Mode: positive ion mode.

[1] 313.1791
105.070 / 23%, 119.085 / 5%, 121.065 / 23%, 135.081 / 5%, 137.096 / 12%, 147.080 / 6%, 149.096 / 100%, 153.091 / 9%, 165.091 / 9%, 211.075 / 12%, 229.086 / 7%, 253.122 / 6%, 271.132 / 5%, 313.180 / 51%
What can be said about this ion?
Tentative composition C20H25O3+. Estimated probability 0.75. RT 350 s.
Fragment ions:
- 105.070 C8H9+
- 119.085 C9H11+
- 121.065 C8H9O+
- 135.081 C9H11O+
- 137.096 C9H13O+
- 147.080 C10H11O+
- 149.096 C10H13O+
- 153.091 C9H13O2+
- 165.091 C10H13O2+
- 211.075 C14H11O2+
- 229.086 C14H13O3+ (loss of C6H12)
- 253.122 C17H17O2+ (loss of C3H8O)
- 271.132 C17H19O3+ (loss of C3H6)
- 313.180 precursor

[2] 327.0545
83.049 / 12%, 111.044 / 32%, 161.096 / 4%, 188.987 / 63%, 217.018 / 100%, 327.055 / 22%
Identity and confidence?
Fragments with one fitting formula: 111.044 C6H7O2+, 83.049 C5H7O+. Tentative formulas, best first: C10H15O12+ (86% of fragment height); C14H17O5P2+ (95% of fragment height); C16H17Cl2O3+ (95% of fragment height). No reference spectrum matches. RT 329 s.

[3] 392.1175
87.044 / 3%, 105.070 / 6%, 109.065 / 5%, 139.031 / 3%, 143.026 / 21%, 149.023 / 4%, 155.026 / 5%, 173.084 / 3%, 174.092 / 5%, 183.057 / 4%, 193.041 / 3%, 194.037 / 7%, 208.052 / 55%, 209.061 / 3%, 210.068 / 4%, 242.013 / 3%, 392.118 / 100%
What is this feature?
Tentative formulas, best first: C21H24Cl2NO2+ (100% of fragment height); C19H23ClN3O2S+ (100% of fragment height). If right, neutral C21H23Cl2NO2, [M+H]+. Assuming C21H24Cl2NO2+: main product ions: 242.013 C11H10Cl2NO+, 210.068 C11H13ClNO+, 209.061 C14H9O2+, 208.052 C11H11ClNO+, 194.037 C10H9ClNO+, 193.041 C11H10ClO+, 183.057 C10H12ClO+, 174.092 C11H12NO+, 155.026 C8H8ClO+, 143.026 C7H8ClO+, 139.031 C8H8Cl+, 109.065 C7H9O+, 105.070 C8H9+, 87.044 C4H7O2+. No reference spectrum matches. RT 390 s.

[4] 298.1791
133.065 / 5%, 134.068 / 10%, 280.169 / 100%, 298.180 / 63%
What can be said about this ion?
Ion C19H24NO2+, likely [M+H]+ of C19H23NO2; structure open. Estimated probability 0.72. RT 260 s.
Fragment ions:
- 133.065 C9H9O+
- 280.169 C19H22NO+ (loss of H2O)
- 298.180 precursor

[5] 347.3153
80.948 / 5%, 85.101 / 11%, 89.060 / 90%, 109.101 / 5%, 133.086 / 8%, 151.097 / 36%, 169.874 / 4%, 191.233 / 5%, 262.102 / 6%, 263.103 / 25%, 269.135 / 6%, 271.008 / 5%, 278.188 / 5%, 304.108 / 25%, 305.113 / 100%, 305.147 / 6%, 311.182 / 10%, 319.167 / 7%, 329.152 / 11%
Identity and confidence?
Tentative composition C20H43O4+. RT 390 s.

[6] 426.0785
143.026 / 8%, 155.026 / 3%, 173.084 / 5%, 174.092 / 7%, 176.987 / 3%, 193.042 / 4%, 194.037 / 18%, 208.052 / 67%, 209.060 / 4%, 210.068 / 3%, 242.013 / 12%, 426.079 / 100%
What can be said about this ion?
No confident formula. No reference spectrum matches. RT 413 s.

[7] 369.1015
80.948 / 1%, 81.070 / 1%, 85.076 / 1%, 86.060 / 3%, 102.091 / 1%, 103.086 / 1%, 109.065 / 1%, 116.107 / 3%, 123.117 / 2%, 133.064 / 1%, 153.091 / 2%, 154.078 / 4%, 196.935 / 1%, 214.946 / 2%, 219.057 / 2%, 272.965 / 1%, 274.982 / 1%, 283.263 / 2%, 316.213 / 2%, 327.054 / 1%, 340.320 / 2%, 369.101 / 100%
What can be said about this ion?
Precursor loses C3H6 to 327.054. Fragments with one fitting formula: 153.091 C9H13O2+, 123.117 C9H15+, 116.107 C6H14NO+, 103.086 C4H11N2O+, 86.060 C4H8NO+, 85.076 C4H9N2+, 81.070 C6H9+. Tentative formulas, best first: C18H17N4O3S+ (57% of fragment height). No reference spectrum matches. RT 382 s.

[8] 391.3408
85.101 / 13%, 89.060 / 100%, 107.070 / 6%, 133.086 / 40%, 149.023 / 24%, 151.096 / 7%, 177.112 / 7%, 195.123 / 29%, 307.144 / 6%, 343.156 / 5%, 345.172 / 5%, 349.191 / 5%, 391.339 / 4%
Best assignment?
Tentatively 2-[2-[2-(2-tetradecoxyethoxy)ethoxy]ethoxy]ethanol, CCCCCCCCCCCCCCOCCOCCOCCOCCO or a related isomer (C22H46O5, [M+H]+). Class: Organooxygen compounds. Estimated probability 0.70. RT 388 s.
Chance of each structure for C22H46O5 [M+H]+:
- 2-[2-[2-(2-tetradecoxyethoxy)ethoxy]ethoxy]ethanol, CCCCCCCCCCCCCCOCCOCCOCCOCCO (0.70)
- other (0.30)
Fragment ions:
- 85.101 C6H13+
- 107.070 C4H11O3+
- 151.096 C6H15O4+
- 195.123 C8H19O5+
- 391.339 precursor

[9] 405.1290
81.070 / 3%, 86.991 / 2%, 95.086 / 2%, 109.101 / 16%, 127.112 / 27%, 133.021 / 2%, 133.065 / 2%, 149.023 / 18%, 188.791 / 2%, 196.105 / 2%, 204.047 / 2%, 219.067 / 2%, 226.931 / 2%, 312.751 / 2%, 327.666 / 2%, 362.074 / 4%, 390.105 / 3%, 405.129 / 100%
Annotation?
Tentative formulas, best first: C19H21N2O8+ (72% of fragment height). If right, neutral C19H20N2O8, [M+H]+. Assuming C19H21N2O8+: main product ions: 149.023 C8H5O3+, 133.065 C9H9O+, 127.112 C8H15O+, 109.101 C8H13+, 95.086 C7H11+, 81.070 C6H9+. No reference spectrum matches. RT 375 s.

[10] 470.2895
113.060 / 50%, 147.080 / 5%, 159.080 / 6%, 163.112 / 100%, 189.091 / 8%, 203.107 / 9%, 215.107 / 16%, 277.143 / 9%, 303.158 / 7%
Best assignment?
Ion C28H40NO5+, likely [M+NH4]+ of C28H36O5; structure open. Estimated probability 0.84. RT 313 s.
Fragment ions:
- 113.060 C6H9O2+
- 147.080 C10H11O+
- 159.080 C11H11O+
- 163.112 C11H15O+
- 189.091 C12H13O2+
- 203.107 C13H15O2+
- 215.107 C14H15O2+
- 277.143 C16H21O4+
- 303.158 C18H23O4+

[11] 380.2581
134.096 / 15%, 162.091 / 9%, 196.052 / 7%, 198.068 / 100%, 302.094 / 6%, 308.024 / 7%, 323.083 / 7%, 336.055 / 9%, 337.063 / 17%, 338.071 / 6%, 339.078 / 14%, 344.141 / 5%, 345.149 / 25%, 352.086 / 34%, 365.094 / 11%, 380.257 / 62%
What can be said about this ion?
Tentative composition C25H34NO2+. This ion alone may not settle the call. Estimated probability 0.58. RT 390 s.
Fragment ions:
- 134.096 C9H12N+
- 162.091 C10H12NO+
- 198.068 C13H10O2+•
- 380.257 precursor

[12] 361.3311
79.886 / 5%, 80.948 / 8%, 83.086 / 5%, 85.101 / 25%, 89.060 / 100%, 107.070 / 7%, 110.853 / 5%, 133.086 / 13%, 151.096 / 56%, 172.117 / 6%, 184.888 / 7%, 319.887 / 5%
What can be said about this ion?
Likely 2-[2-(2-pentadecoxyethoxy)ethoxy]ethanol, CCCCCCCCCCCCCCCOCCOCCOCCO or a close isomer (C21H44O4, [M+H]+). Class: Organooxygen compounds. Estimated probability 0.73. RT 407 s.
Chance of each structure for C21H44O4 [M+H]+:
- 2-[2-(2-pentadecoxyethoxy)ethoxy]ethanol, CCCCCCCCCCCCCCCOCCOCCOCCO (0.73)
- other (0.27)
Fragment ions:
- 83.086 C6H11+
- 85.101 C6H13+
- 107.070 C4H11O3+
- 151.096 C6H15O4+

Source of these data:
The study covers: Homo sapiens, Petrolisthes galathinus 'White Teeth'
Instrument: Q Exactive
Study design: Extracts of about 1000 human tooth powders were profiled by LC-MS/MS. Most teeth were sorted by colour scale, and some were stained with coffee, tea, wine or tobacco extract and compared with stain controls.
Extract: methanol-water (1:1)
Method: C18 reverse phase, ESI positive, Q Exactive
Title: phase2 1000 teeth
